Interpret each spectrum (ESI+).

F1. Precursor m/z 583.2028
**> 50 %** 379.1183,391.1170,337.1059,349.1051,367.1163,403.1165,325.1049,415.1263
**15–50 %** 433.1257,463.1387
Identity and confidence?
Likely O=C(CCc1ccccc1)c1c(O)c(C2OC(CO)C(O)C(O)C2O)c(O)c(C2OC(CO)C(O)C(O)C2O)c1O (C27H34O14, [M+H]+). Some main peaks are unassigned, so the spectrum may be mixed. Retention 261 s.

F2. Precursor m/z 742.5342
**> 50 %** 575.5021 [C37H67O4+ loss of C4H10NO4P],599.5027 [C39H67O4+ loss of C2H10NO4P]
**15–50 %** 621.4899 [C37H68NO4P+•],148.9968,603.5314 [C39H71O4+ loss of C2H6NO4P],600.5001 [C38H66NO4+ loss of C3H11O4P],337.2710
**≤ 15 %** 164.0018,306.2767,604.5435
What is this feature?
Likely the lipid PE 36:3 (C41H76NO8P, [M+H]+). Retention 561 s.

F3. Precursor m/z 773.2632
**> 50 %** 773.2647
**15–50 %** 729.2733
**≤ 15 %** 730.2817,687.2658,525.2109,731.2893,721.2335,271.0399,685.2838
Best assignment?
Neutral losses: CO2 to 729.2733, C3H2O3 to 687.2658. Retention 324 s.

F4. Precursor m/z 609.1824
**> 50 %** 463.1229 [C22H23O11+ loss of C6H10O4],343.0803 [C18H15O7+]
**15–50 %** 445.1122 [C22H21O10+ loss of C6H12O5],427.1033 [C22H19O9+ loss of C6H14O6],367.0798 [C20H15O7+],464.1256,313.0700 [C17H13O6+],344.0825,397.0890,135.0423
What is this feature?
Tentatively Diosmetin 8-C-(2''-rhamnosylglucoside), COc1ccc(-c2cc(=O)c3c(O)cc(O)c(C4OC(CO)C(O)C(O)C4OC4OC(C)C(O)C(O)C4O)c3o2)cc1O or a related isomer (C28H32O15, [M+H]+). Retention 230 s.

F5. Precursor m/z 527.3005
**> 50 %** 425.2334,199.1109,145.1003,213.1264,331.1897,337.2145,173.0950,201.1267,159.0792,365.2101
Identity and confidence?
Not annotated. Retention 434 s.

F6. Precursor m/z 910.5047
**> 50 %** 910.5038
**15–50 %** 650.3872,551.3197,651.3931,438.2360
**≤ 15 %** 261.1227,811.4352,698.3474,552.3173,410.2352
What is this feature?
No annotation. Retention 298 s.

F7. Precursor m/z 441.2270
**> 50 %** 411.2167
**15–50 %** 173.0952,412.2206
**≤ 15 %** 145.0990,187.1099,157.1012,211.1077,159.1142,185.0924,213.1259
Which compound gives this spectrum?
Neutral losses: CH2O to 411.2167. Low-mass fragments fit 157.1012 C12H13+. Retention 360 s.

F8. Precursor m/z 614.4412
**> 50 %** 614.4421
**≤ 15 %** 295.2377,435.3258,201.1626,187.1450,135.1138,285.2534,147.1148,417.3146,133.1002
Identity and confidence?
Tentative composition C37H60NO6+. Retention 480 s.

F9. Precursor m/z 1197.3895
**> 50 %** 563.1763,461.1447 [C23H25O10+],431.1317 [C22H23O9+],545.1680
**15–50 %** 485.1444 [C25H25O10+],527.1539,599.2017,564.1804,497.1434 [C26H25O10+],581.1871
Identity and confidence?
Ion formula C54H69O30+; adduct and structure open. Retention 229 s.
Structure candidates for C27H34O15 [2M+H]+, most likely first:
Phloretin + C-Hex, C-Hex, O=C(CCc1ccc(O)cc1)c1c(O)c(C2OC(CO)C(O)C(O)C2O)c(O)c(C2OC(CO)C(O)C(O)C2O)c1O: 0.30
O=C(CCc1ccc(O)c(C2OC(CO)C(O)C(O)C2O)c1C1OC(CO)C(O)C(O)C1O)c1c(O)cc(O)cc1O: 0.05
O=C(CCc1cccc(O)c1)c1c(O)c(C2OC(CO)C(O)C(O)C2O)c(O)c(C2OC(CO)C(O)C(O)C2O)c1O (in silico): 0.05
O=C(CCc1cc(C2OC(CO)C(O)C(O)C2O)c(O)c(C2OC(CO)C(O)C(O)C2O)c1)c1c(O)cc(O)cc1O: 0.04
something else: 0.56

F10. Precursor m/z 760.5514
**> 50 %** 575.5038 [C37H67O4+ loss of C4H12NO5P]
**15–50 %** 576.5076,184.0712
**≤ 15 %** 577.5109,263.2355 [C18H31O+],183.0400,313.2738 [C19H37O3+],239.2354 [C16H31O+],337.2688,185.0737
Best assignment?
Tentative composition C41H79NO9P+. Retention 628 s.

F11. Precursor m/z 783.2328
**> 50 %** 783.2311 [precursor]
**15–50 %** 765.2209 [C33H42NaO19+ loss of H2O]
**≤ 15 %** 663.1894,766.2236,559.1125,317.0669 [C16H13O7+],693.1970 [C30H38NaO17+ loss of C3H6O3],747.2106,589.1179 [C25H26NaO15+ loss of C8H18O5],664.1921
Annotation?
Tentative composition C33H44NaO20+. Retention 207 s.

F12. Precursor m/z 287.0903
**> 50 %** 153.0173 [C7H5O4+ loss of C9H10O]
**15–50 %** 161.0582,133.0637
**≤ 15 %** 287.0908 [precursor],154.0188,171.0280,162.0599,137.0564,125.0226
What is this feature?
Tentative composition C16H15O5+. A better scan would help confirm this. Retention 277 s.

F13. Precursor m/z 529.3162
**> 50 %** 173.1313,263.1419 [C19H19O+],307.2051 [C22H27O+],131.0850 [C10H11+],367.2260 [C24H31O3+ loss of C7H14O4]
**15–50 %** 305.1880 [C22H25O+],147.1162 [C11H15+],145.0993,349.2170 [C24H29O2+ loss of C7H16O5],368.2268
Annotation?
Tentative composition C31H45O7+. Retention 423 s.

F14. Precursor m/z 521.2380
**> 50 %** 161.0583
**15–50 %** 135.0794 [C9H11O+],343.1527 [C20H23O5+ loss of C7H14O5],147.0801 [C10H11O+],175.0745 [C11H11O2+],149.0944,205.0500 [C11H9O4+],151.0748 [C9H11O2+],162.0642
**≤ 15 %** 225.1125 [C12H17O4+]
What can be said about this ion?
Ion C27H37O10+, likely [M+H]+ of C27H36O10; structure open. Retention 241 s.

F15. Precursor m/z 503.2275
**> 50 %** 161.0585,151.0752 [C9H11O2+],175.0750 [C11H11O2+]
**15–50 %** 337.1794 [C22H25O3+ loss of C5H10O6],95.0129 [C5H3O2+],147.0795 [C10H11O+],225.1118 [C12H17O4+],193.0841,319.1674 [C22H23O2+ loss of C5H12O7],95.0490 [C6H7O+]
What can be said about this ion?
Ion C27H35O9+, likely [M+H]+ of C27H34O9; structure open. Retention 241 s.

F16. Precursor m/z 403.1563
**> 50 %** 403.1568 [precursor]
**15–50 %** 303.1037 [C11H20NaO8+ loss of C5H8O2]
**≤ 15 %** 285.0930 [C11H18NaO7+ loss of C5H10O3],304.1057,243.0823 [C9H16NaO6+ loss of C7H12O4],141.0518 [C5H10NaO3+],286.0962,359.1288 [C14H24NaO9+ loss of C2H4O],305.1078,178.0482
Which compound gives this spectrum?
Tentative composition C16H28NaO10+. Retention 213 s.

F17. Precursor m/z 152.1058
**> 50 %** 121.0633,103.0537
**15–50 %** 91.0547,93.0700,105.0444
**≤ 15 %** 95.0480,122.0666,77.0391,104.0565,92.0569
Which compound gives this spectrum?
Neutral losses: CH5N to 121.0633. Low-mass fragments fit 93.0700 C7H9+, 91.0547 C7H7+, 77.0391 C6H5+. Possible markers: 91.0547 (benzyl or tropylium). Retention 22 s.

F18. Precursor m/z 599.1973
**> 50 %** 107.0488 [C7H7O+ hydroxybenzyl],395.1102,419.1134 [C24H19O7+ loss of C3H16O8],383.1129,353.1002
**15–50 %** 407.1113,431.1227,329.1017 [C18H17O6+],365.1009,341.1001 [C19H17O6+]
What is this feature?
Likely Phloretin + C-Hex, C-Hex, O=C(CCc1ccc(O)cc1)c1c(O)c(C2OC(CO)C(O)C(O)C2O)c(O)c(C2OC(CO)C(O)C(O)C2O)c1O (C27H34O15, [M+H]+). Class: Linear 1,3-diarylpropanoids. Retention 220 s.
Structure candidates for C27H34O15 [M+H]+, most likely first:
Phloretin + C-Hex, C-Hex, O=C(CCc1ccc(O)cc1)c1c(O)c(C2OC(CO)C(O)C(O)C2O)c(O)c(C2OC(CO)C(O)C(O)C2O)c1O: 0.76
O=C(CCc1cc(C2OC(CO)C(O)C(O)C2O)c(O)c(C2OC(CO)C(O)C(O)C2O)c1)c1c(O)cc(O)cc1O: 0.04
something else: 0.20

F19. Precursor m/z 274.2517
**> 50 %** 70.0659 [C4H8N+]
**15–50 %** 274.2521 [precursor],133.0987
**≤ 15 %** 147.1164 [C11H15+ loss of C8H17N],145.0989,91.0530,149.1331 [C11H17+ loss of C8H15N],107.0852 [C8H11+ loss of C11H21N],173.1318 [C13H17+ loss of C6H15N],105.0717
Which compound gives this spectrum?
Tentative composition C19H32N+. Retention 360 s.

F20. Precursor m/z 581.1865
**> 50 %** 433.1124 [C21H21O10+ loss of C6H12O4],313.0695 [C17H13O6+]
**15–50 %** 415.1014 [C21H19O9+ loss of C6H14O5],397.0909,434.1153
**≤ 15 %** 579.1710,283.0585 [C16H11O5+],416.1056,337.0684,367.0802
Best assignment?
Ion C27H33O14+, likely [M+H]+ of C27H32O14; structure open. Retention 221 s.

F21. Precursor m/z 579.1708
**> 50 %** 327.0844 [C18H15O6+],297.0728
**15–50 %** 351.0841 [C20H15O6+],411.1083 [C22H19O8+ loss of C5H12O6],328.0876,447.1275 [C22H23O10+ loss of C5H8O4],393.0973,381.0984 [C21H17O7+ loss of C6H14O7]
**≤ 15 %** 429.1128,352.0913
Which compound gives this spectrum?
Ion C27H31O14+, likely [M+H]+ of C27H30O14; structure open. A better scan would help confirm this. Retention 256 s.
Structure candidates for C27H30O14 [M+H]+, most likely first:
CC(O)(CC(=O)O)CC(=O)OCC1OC(Oc2cc(O)c3c(c2)OC(c2ccc(O)cc2)CC3=O)C(O)C(O)C1O (in silico): 0.16
something else: 0.84

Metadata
Source given for the study: food metagenome
Instrument: maXis
Sample: material: kumquat peel only;Organic, USA; washed; (Jimbos); method: dilution 1x
Title: GFOP - subsets - Qemistree
